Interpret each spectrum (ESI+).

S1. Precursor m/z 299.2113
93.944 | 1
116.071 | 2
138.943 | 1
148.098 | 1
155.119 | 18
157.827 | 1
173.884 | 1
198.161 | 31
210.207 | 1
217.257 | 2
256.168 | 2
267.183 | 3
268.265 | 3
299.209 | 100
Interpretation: Small ions: 155.119 C8H15N2O+. It comes off at 166 s.

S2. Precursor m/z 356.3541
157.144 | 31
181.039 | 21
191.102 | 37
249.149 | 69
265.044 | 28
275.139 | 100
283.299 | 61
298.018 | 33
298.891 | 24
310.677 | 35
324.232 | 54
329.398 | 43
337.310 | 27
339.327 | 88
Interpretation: Tentative composition C22H46NO2+. Much of the strong signal is not assigned to this ion. It comes off at 172 s.

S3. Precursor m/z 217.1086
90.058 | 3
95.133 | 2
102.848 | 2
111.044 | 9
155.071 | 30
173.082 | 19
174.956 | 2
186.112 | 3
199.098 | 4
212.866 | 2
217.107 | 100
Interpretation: Tentative composition C10H17O5+. This scan alone may not settle the call. It comes off at 175 s.
Peak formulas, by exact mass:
217.107 = C10H17O5+ precursor
199.098 = C10H15O4+ (H2O lost)
173.082 = C8H13O4+ (C2H4O lost)
155.071 = C8H11O3+ (C2H6O2 lost)
111.044 = C6H7O2+
Possible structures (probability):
Lactone G (AA-DEG), O=C1CCCCC(=O)OCCOCCO1 as [M+H]+ 42%
bis(2-hydroxyethyl) hexanedioate, O=C(CCCCC(=O)OCCO)OCCO as [M+H-H2O]+ 5%
6-[2-(2-hydroxyethoxy)ethoxy]-6-oxohexanoic acid, O=C(O)CCCCC(=O)OCCOCCO as [M+H-H2O]+ 4%
not listed 49%

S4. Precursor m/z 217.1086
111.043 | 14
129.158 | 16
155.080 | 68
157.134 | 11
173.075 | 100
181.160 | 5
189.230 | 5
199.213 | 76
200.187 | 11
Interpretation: Tentative composition C10H17O5+. This scan alone may not settle the call. Much of the strong signal is not assigned to this ion. It comes off at 175 s.

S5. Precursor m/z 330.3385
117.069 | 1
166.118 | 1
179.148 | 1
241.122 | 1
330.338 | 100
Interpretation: Tentative composition C20H44NO2+. It comes off at 177 s.

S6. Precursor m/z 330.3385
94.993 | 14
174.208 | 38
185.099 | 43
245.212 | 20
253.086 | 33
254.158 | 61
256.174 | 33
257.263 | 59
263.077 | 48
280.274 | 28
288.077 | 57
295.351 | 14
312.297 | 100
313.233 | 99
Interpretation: Tentative composition C20H44NO2+. This scan alone may not settle the call. Much of the strong signal is not assigned to this ion. It comes off at 177 s.

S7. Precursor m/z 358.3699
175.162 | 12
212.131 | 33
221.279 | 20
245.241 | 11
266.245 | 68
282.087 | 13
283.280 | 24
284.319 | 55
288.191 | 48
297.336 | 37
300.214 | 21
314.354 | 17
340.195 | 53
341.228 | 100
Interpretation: Tentative composition C22H48NO2+. This scan alone may not settle the call. Much of the strong signal is not assigned to this ion. It comes off at 183 s.

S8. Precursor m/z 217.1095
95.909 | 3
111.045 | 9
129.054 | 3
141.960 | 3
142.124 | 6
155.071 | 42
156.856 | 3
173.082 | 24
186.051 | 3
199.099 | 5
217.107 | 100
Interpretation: Neutral losses: H2O to 199.099. Small ions: 173.082 C8H13O4+, 155.071 C8H11O3+, 142.124 C8H16NO+, 111.045 C6H7O2+. It comes off at 185 s.

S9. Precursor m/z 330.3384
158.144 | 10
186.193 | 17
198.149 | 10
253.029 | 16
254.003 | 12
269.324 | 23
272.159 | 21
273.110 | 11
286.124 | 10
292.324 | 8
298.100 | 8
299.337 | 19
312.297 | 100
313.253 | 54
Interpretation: Tentative composition C20H44NO2+. Much of the strong signal is not assigned to this ion. It comes off at 189 s.

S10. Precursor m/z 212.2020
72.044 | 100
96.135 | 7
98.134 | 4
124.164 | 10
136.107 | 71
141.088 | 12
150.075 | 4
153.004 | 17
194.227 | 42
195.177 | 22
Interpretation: C13H26NO+; most likely C13H25NO as [M+H]+. No structure assigned. Much of the strong signal is not assigned to this ion. It comes off at 190 s.

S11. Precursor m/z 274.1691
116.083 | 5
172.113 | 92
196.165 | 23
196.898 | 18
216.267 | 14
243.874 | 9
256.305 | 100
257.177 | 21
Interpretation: Small ions: 116.083 C4H10N3O+. It comes off at 193 s.

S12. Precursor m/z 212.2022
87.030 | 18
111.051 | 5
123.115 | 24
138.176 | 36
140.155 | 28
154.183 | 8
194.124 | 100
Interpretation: Tentative composition C13H26NO+. This scan alone may not settle the call. Much of the strong signal is not assigned to this ion. It comes off at 201 s.

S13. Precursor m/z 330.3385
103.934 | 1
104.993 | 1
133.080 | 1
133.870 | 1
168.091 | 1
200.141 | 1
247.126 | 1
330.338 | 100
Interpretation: Tentative composition C20H44NO2+. This scan alone may not settle the call. It comes off at 210 s.

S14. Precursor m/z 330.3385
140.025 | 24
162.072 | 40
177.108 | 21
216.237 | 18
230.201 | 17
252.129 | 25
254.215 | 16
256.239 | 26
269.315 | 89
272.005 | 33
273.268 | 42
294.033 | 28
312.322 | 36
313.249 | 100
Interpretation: Tentative composition C20H44NO2+. This scan alone may not settle the call. Much of the strong signal is not assigned to this ion. It comes off at 210 s.

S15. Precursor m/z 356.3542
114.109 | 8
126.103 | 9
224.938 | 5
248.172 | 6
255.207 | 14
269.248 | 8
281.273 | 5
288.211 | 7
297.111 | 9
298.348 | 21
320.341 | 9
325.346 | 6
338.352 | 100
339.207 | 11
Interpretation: Tentative composition C22H46NO2+. Much of the strong signal is not assigned to this ion. It comes off at 215 s.

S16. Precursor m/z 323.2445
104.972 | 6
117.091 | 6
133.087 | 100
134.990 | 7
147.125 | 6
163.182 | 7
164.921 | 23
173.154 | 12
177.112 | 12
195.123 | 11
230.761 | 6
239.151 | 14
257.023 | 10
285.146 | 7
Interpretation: Tentative composition C16H35O6+. Another ion of the same compound would help confirm this. It comes off at 220 s.
Peak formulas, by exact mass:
239.151 = C10H23O6+ (C6H12 lost)
195.123 = C8H19O5+
173.154 = C10H21O2+
133.087 = C6H13O3+
117.091 = C6H13O2+

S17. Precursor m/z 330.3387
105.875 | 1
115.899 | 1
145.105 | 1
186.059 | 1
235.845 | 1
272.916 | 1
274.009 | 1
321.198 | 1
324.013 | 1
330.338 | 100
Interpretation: Tentative composition C20H44NO2+. This scan alone may not settle the call. It comes off at 220 s.

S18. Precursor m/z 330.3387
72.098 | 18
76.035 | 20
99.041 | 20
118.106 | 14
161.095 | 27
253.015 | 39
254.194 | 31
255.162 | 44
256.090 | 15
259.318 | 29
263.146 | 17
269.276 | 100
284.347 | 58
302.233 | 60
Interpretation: Tentative composition C20H44NO2+. This scan alone may not settle the call. Much of the strong signal is not assigned to this ion. It comes off at 221 s.

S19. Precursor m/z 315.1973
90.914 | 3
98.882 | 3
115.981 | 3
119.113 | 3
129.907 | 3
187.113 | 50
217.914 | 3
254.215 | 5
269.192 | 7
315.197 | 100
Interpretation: Tentative composition C20H27O3+. This scan alone may not settle the call. It comes off at 227 s.
Peak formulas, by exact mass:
315.197 = C20H27O3+ precursor
187.113 = C13H15O+
Possible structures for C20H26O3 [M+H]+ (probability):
CC(C)c1ccc2c(c1)C(=O)CC1C(C)(C(=O)O)CCCC21C 10%
not listed 90%

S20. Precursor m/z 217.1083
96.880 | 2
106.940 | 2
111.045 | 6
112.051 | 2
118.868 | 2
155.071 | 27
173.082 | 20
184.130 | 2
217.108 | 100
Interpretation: Small ions: 173.082 C8H13O4+, 155.071 C8H11O3+, 111.045 C6H7O2+. Ranked ion formulas (unconfirmed): C10H17O5+ (score 0.48, explains 62%). It comes off at 228 s.

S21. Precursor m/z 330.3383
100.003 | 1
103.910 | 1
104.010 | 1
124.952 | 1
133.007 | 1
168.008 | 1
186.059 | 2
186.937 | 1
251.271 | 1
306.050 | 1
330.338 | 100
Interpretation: Tentative composition C20H44NO2+. It comes off at 231 s.

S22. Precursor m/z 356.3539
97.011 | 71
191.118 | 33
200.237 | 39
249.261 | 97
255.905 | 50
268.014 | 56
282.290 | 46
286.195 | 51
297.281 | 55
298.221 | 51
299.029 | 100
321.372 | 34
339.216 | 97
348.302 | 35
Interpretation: Tentative composition C22H46NO2+. Much of the strong signal is not assigned to this ion. It comes off at 236 s.

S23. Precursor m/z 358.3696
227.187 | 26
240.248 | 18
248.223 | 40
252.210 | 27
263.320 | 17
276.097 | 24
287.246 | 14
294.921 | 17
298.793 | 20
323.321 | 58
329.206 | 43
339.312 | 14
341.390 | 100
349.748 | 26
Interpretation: Tentative composition C22H48NO2+. Much of the strong signal is not assigned to this ion. It comes off at 237 s.

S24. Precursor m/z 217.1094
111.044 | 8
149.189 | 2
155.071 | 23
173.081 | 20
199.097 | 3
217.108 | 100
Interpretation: Small ions: 155.071 C8H11O3+, 111.044 C6H7O2+. It comes off at 239 s.

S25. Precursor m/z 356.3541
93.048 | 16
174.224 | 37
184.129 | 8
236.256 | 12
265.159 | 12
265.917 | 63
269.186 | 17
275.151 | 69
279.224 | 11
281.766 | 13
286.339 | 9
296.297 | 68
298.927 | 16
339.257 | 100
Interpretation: Tentative composition C22H46NO2+. Much of the strong signal is not assigned to this ion. It comes off at 246 s.

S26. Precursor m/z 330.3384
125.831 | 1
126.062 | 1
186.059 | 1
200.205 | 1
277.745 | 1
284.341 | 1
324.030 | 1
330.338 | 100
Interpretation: Tentative composition C20H44NO2+. It comes off at 247 s.

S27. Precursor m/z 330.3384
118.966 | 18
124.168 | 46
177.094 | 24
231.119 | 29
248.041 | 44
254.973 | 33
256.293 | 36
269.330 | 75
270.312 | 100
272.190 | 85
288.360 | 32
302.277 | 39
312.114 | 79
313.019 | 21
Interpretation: Tentative composition C20H44NO2+. This scan alone may not settle the call. Much of the strong signal is not assigned to this ion. It comes off at 247 s.

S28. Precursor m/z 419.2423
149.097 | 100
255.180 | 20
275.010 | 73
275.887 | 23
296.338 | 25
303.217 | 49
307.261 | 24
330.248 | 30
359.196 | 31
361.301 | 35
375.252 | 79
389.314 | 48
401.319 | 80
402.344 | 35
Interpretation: Tentative composition C22H36NaO6+. Much of the strong signal is not assigned to this ion. It comes off at 254 s.

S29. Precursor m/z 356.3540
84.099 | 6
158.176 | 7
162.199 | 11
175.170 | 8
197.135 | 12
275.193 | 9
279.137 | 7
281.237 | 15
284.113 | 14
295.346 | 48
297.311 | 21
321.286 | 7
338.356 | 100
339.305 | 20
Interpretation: Tentative composition C22H46NO2+. Much of the strong signal is not assigned to this ion. It comes off at 257 s.

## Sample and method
Organism or sample type: Homo sapiens
MS platform: LTQ Orbitrap Velos
Study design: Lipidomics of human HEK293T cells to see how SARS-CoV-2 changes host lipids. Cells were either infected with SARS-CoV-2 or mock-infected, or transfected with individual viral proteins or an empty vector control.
Strain: HEK293T
Material: cells
Treatment: viral protein NSP6 plasmid
Time: 48 h
Dataset: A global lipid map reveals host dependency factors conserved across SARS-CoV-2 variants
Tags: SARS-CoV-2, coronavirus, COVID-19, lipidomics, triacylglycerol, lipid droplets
